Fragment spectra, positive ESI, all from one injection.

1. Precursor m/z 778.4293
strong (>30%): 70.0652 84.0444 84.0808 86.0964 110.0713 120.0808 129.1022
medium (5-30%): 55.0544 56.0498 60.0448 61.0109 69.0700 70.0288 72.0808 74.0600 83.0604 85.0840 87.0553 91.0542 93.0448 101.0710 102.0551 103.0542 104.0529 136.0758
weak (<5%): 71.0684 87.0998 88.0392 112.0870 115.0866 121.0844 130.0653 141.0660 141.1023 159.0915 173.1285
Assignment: Small ions: 136.0758 C8H10NO+, 129.1022 C6H13N2O+, 120.0808 C8H10N+, 110.0713 C5H8N3+, 103.0542 C8H7+, 102.0551 C4H8NO2+, 101.0710 C4H9N2O+, 93.0448 C5H5N2+, 91.0542 C7H7+, 87.0553 C3H7N2O+, 86.0964 C5H12N+, 84.0808 C5H10N+, 84.0444 C4H6NO+, 83.0604 C4H7N2+, 74.0600 C3H8NO+, 72.0808 C4H10N+, 70.0652 C4H8N+, 70.0288 C3H4NO+, 69.0700 C5H9+, 60.0448 C2H6NO+, 56.0498 C3H6N+, 55.0544 C4H7+. Commonly read as 136.0758 (tyrosine immonium), 120.0808 (phenylalanine immonium), 110.0713 (histidine immonium), though other structures fit. It comes off at 6.1 min.

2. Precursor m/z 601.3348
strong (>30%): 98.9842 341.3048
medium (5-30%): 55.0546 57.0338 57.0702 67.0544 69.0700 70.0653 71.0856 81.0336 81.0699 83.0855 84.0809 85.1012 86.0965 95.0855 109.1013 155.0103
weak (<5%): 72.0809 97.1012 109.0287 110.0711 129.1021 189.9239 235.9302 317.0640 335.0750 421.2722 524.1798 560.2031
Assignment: Small ions: 109.1013 C8H13+, 95.0855 C7H11+, 86.0965 C5H12N+, 85.1012 C6H13+, 84.0809 C5H10N+, 83.0855 C6H11+, 81.0699 C6H9+, 81.0336 C5H5O+, 71.0856 C5H11+, 70.0653 C4H8N+, 69.0700 C5H9+, 67.0544 C5H7+, 57.0702 C4H9+, 57.0338 C3H5O+, 55.0546 C4H7+. It comes off at 5.8 min.

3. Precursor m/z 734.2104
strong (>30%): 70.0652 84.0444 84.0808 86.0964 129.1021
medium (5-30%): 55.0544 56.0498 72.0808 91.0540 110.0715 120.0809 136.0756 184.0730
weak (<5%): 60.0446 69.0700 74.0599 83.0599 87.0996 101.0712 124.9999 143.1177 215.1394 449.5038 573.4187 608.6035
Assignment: Small ions: 136.0756 C8H10NO+, 129.1021 C6H13N2O+, 120.0809 C8H10N+, 110.0715 C5H8N3+, 91.0540 C7H7+, 86.0964 C5H12N+, 84.0808 C5H10N+, 84.0444 C4H6NO+, 72.0808 C4H10N+, 70.0652 C4H8N+, 56.0498 C3H6N+, 55.0544 C4H7+. Commonly read as 120.0809 (phenylalanine immonium), 110.0715 (histidine immonium), 84.0808 (lysine or pipecolate immonium), though other structures fit. It comes off at 5.9 min.

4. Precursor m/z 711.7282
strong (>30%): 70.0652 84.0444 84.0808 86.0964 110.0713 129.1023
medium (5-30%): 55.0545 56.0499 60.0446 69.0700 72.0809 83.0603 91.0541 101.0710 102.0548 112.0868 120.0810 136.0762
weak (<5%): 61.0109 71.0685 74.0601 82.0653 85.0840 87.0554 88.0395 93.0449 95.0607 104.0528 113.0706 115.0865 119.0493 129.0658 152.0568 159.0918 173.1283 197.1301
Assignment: Small ions: 136.0762 C8H10NO+, 129.1023 C6H13N2O+, 120.0810 C8H10N+, 112.0868 C5H10N3+, 110.0713 C5H8N3+, 102.0548 C4H8NO2+, 101.0710 C4H9N2O+, 91.0541 C7H7+, 86.0964 C5H12N+, 84.0808 C5H10N+, 84.0444 C4H6NO+, 83.0603 C4H7N2+, 72.0809 C4H10N+, 70.0652 C4H8N+, 69.0700 C5H9+, 60.0446 C2H6NO+, 56.0499 C3H6N+, 55.0545 C4H7+. Commonly read as 136.0762 (tyrosine immonium), 120.0810 (phenylalanine immonium), 110.0713 (histidine immonium), though other structures fit. It comes off at 6.2 min.

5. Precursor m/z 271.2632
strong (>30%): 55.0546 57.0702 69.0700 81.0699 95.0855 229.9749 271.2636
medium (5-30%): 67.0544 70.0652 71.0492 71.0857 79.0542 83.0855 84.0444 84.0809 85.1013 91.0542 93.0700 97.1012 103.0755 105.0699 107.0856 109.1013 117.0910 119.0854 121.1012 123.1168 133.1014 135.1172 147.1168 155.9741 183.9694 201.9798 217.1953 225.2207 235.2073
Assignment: Small ions: 117.0910 C6H13O2+, 103.0755 C5H11O2+, 97.1012 C7H13+, 85.1013 C6H13+, 83.0855 C6H11+, 71.0857 C5H11+, 71.0492 C4H7O+, 70.0652 C4H8N+, 69.0700 C5H9+, 67.0544 C5H7+, 57.0702 C4H9+, 55.0546 C4H7+. It comes off at 7.3 min.

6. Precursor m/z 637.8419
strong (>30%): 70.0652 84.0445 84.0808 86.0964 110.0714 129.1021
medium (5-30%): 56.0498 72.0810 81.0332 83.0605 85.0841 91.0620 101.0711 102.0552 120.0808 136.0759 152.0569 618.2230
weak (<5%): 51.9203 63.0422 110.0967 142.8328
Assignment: Small ions: 136.0759 C8H10NO+, 129.1021 C6H13N2O+, 120.0808 C8H10N+, 110.0714 C5H8N3+, 102.0552 C4H8NO2+, 101.0711 C4H9N2O+, 86.0964 C5H12N+, 84.0808 C5H10N+, 84.0445 C4H6NO+, 83.0605 C4H7N2+, 81.0332 C5H5O+, 72.0810 C4H10N+, 70.0652 C4H8N+, 56.0498 C3H6N+. Commonly read as 120.0808 (phenylalanine immonium), 110.0714 (histidine immonium), 86.0964 (leucine or isoleucine immonium), though other structures fit. It comes off at 6.2 min.

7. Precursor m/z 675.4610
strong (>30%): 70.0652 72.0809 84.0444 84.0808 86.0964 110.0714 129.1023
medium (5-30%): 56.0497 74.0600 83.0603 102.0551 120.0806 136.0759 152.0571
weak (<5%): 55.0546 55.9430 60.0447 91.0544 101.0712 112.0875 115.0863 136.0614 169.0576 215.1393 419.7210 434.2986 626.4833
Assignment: Small ions: 136.0759 C8H10NO+, 129.1023 C6H13N2O+, 120.0806 C8H10N+, 110.0714 C5H8N3+, 102.0551 C4H8NO2+, 86.0964 C5H12N+, 84.0808 C5H10N+, 84.0444 C4H6NO+, 83.0603 C4H7N2+, 74.0600 C3H8NO+, 72.0809 C4H10N+, 70.0652 C4H8N+, 56.0497 C3H6N+. Commonly read as 120.0806 (phenylalanine immonium), 110.0714 (histidine immonium), 86.0964 (leucine or isoleucine immonium), though other structures fit. It comes off at 6.1 min.

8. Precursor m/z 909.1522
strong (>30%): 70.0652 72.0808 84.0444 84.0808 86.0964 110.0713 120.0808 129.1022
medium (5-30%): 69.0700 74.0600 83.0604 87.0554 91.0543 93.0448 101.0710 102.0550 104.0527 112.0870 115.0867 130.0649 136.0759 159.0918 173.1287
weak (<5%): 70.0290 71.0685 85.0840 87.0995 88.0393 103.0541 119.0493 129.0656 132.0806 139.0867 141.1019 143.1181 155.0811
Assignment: Small ions: 173.1287 C8H17N2O2+, 159.0918 C10H11N2+, 136.0759 C8H10NO+, 130.0649 C9H8N+, 129.1022 C6H13N2O+, 120.0808 C8H10N+, 115.0867 C5H11N2O+, 112.0870 C5H10N3+, 110.0713 C5H8N3+, 102.0550 C4H8NO2+, 101.0710 C4H9N2O+, 93.0448 C5H5N2+, 91.0543 C7H7+, 87.0554 C3H7N2O+, 86.0964 C5H12N+, 84.0808 C5H10N+, 84.0444 C4H6NO+, 83.0604 C4H7N2+, 74.0600 C3H8NO+, 72.0808 C4H10N+, 70.0652 C4H8N+, 69.0700 C5H9+. Commonly read as 136.0759 (tyrosine immonium), 120.0808 (phenylalanine immonium), 110.0713 (histidine immonium), though other structures fit. It comes off at 6.0 min.

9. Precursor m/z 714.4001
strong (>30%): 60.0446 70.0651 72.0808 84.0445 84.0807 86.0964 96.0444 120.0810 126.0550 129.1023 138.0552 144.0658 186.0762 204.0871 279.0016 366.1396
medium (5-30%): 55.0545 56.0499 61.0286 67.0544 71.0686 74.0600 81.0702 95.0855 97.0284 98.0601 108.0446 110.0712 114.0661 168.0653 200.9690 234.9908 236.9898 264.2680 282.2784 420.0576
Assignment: Tentative formulas, best first: C43H56NO8+ (score 0.43, explains 93%). Small ions: 168.0653 C8H10NO3+, 144.0658 C6H10NO3+, 138.0552 C7H8NO2+, 129.1023 C6H13N2O+, 126.0550 C6H8NO2+, 120.0810 C8H10N+, 114.0661 C4H8N3O+, 110.0712 C5H8N3+, 108.0446 C6H6NO+, 98.0601 C5H8NO+, 97.0284 C5H5O2+, 96.0444 C5H6NO+, 95.0855 C7H11+, 86.0964 C5H12N+, 84.0807 C5H10N+, 84.0445 C4H6NO+, 81.0702 C6H9+, 74.0600 C3H8NO+, 72.0808 C4H10N+, 70.0651 C4H8N+, 67.0544 C5H7+, 61.0286 C2H5O2+, 60.0446 C2H6NO+, 56.0499 C3H6N+, 55.0545 C4H7+. Commonly read as 120.0810 (phenylalanine immonium), 110.0712 (histidine immonium), 86.0964 (leucine or isoleucine immonium), though other structures fit. It comes off at 5.8 min.

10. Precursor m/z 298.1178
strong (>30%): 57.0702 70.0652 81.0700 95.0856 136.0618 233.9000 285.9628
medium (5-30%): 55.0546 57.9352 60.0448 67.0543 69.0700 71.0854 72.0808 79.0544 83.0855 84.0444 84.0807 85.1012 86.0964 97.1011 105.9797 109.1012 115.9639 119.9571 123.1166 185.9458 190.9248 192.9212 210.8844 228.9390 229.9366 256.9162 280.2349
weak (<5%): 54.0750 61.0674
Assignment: Small ions: 136.0618 C5H6N5+, 123.1166 C9H15+, 109.1012 C8H13+, 97.1011 C7H13+, 95.0856 C7H11+, 86.0964 C5H12N+, 85.1012 C6H13+, 84.0807 C5H10N+, 84.0444 C4H6NO+, 83.0855 C6H11+, 81.0700 C6H9+, 79.0544 C6H7+, 72.0808 C4H10N+, 71.0854 C5H11+, 70.0652 C4H8N+, 69.0700 C5H9+, 67.0543 C5H7+, 60.0448 C2H6NO+, 57.0702 C4H9+, 55.0546 C4H7+. Commonly read as 136.0618 (protonated adenine), 86.0964 (leucine or isoleucine immonium), 70.0652 (proline immonium), though other structures fit. It comes off at 5.8 min.

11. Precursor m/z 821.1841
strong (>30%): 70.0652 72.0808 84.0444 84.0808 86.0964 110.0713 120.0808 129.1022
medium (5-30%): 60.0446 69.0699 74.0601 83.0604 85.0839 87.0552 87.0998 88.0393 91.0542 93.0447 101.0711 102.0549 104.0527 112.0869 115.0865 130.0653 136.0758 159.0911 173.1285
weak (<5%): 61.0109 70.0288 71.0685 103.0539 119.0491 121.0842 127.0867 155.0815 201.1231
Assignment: Small ions: 173.1285 C8H17N2O2+, 159.0911 C10H11N2+, 136.0758 C8H10NO+, 130.0653 C9H8N+, 129.1022 C6H13N2O+, 120.0808 C8H10N+, 115.0865 C5H11N2O+, 112.0869 C5H10N3+, 110.0713 C5H8N3+, 102.0549 C4H8NO2+, 101.0711 C4H9N2O+, 93.0447 C5H5N2+, 91.0542 C7H7+, 88.0393 C3H6NO2+, 87.0552 C3H7N2O+, 86.0964 C5H12N+, 84.0808 C5H10N+, 84.0444 C4H6NO+, 83.0604 C4H7N2+, 74.0601 C3H8NO+, 72.0808 C4H10N+, 70.0652 C4H8N+, 69.0699 C5H9+, 60.0446 C2H6NO+. Commonly read as 136.0758 (tyrosine immonium), 120.0808 (phenylalanine immonium), 110.0713 (histidine immonium), though other structures fit. It comes off at 6.0 min.

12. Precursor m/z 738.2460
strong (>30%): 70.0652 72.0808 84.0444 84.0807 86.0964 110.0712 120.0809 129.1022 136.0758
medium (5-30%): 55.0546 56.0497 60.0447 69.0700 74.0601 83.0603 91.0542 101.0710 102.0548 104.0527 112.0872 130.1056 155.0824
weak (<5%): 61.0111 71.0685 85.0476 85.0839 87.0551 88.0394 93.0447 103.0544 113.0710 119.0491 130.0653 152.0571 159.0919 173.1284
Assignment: Small ions: 136.0758 C8H10NO+, 129.1022 C6H13N2O+, 120.0809 C8H10N+, 112.0872 C5H10N3+, 110.0712 C5H8N3+, 102.0548 C4H8NO2+, 101.0710 C4H9N2O+, 91.0542 C7H7+, 86.0964 C5H12N+, 84.0807 C5H10N+, 84.0444 C4H6NO+, 83.0603 C4H7N2+, 74.0601 C3H8NO+, 72.0808 C4H10N+, 70.0652 C4H8N+, 69.0700 C5H9+, 60.0447 C2H6NO+, 56.0497 C3H6N+, 55.0546 C4H7+. Commonly read as 136.0758 (tyrosine immonium), 120.0809 (phenylalanine immonium), 110.0712 (histidine immonium), though other structures fit. It comes off at 6.2 min.

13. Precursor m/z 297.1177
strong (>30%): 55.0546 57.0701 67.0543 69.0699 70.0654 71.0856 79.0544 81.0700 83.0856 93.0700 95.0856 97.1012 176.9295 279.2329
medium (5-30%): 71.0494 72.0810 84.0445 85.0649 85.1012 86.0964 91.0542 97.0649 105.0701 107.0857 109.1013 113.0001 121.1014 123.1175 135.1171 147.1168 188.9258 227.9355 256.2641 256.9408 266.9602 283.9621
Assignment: Small ions: 135.1171 C10H15+, 121.1014 C9H13+, 109.1013 C8H13+, 105.0701 C8H9+, 97.1012 C7H13+, 97.0649 C6H9O+, 95.0856 C7H11+, 93.0700 C7H9+, 91.0542 C7H7+, 86.0964 C5H12N+, 85.1012 C6H13+, 85.0649 C5H9O+, 84.0445 C4H6NO+, 83.0856 C6H11+, 81.0700 C6H9+, 79.0544 C6H7+, 72.0810 C4H10N+, 71.0856 C5H11+, 71.0494 C4H7O+, 70.0654 C4H8N+, 69.0699 C5H9+, 67.0543 C5H7+, 57.0701 C4H9+, 55.0546 C4H7+. Commonly read as 91.0542 (benzyl or tropylium), 70.0654 (proline immonium), though other structures fit. It comes off at 5.8 min.

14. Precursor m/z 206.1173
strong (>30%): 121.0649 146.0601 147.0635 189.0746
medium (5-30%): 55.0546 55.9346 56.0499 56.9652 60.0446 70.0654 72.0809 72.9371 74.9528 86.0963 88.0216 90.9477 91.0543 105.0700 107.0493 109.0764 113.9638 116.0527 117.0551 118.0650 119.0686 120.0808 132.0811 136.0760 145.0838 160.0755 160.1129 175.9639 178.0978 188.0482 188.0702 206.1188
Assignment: Likely formula C12H15NO2 ([M+H]+, ion C12H16NO2+). It comes off at 7.0 min.
Peak formulas, by exact mass: 206.1188 precursor; 160.1129 C11H14N+ (loss of CH2O2); 160.0755 C10H10NO+ (loss of C2H6O); 146.0601 C9H8NO+ (loss of C3H8O); 136.0760 C8H10NO+ (loss of C4H6O); 132.0811 C9H10N+ (loss of C3H6O2); 121.0649 C8H9O+ (loss of C4H7NO); 120.0808 C8H10N+ (loss of C4H6O2); 118.0650 C8H8N+ (loss of C4H8O2); 107.0493 C7H7O+ (loss of C5H9NO); 105.0700 C8H9+ (loss of C4H7NO2); 91.0543 C7H7+ (loss of C5H9NO2); 86.0963 C5H12N+ (loss of C7H4O2); 72.0809 C4H10N+ (loss of C8H6O2); 70.0654 C4H8N+ (loss of C8H8O2); 60.0446 C2H6NO+ (loss of C10H10O); 56.0499 C3H6N+ (loss of C9H10O2); 55.0546 C4H7+ (loss of C8H9NO2)

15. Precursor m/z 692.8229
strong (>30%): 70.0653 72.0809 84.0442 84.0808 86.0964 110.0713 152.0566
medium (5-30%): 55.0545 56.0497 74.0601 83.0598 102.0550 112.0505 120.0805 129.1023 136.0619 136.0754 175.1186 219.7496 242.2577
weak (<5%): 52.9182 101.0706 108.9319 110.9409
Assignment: Small ions: 136.0754 C8H10NO+, 136.0619 C5H6N5+, 129.1023 C6H13N2O+, 120.0805 C8H10N+, 112.0505 C4H6N3O+, 110.0713 C5H8N3+, 102.0550 C4H8NO2+, 86.0964 C5H12N+, 84.0808 C5H10N+, 84.0442 C4H6NO+, 83.0598 C4H7N2+, 74.0601 C3H8NO+, 72.0809 C4H10N+, 70.0653 C4H8N+, 56.0497 C3H6N+, 55.0545 C4H7+. Commonly read as 136.0619 (protonated adenine), 120.0805 (phenylalanine immonium), 110.0713 (histidine immonium), though other structures fit. It comes off at 6.2 min.

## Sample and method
Species: Mus musculus
MS platform: Q Exactive
Setting: duodenum
Time: 12 days post infection
Treatment: uninfected control
Distance from anus: 50 cm
Health: healthy
Method: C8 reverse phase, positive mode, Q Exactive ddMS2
Material: small intestine tissue
Project: Mice GIMap Small-Intestine Positive
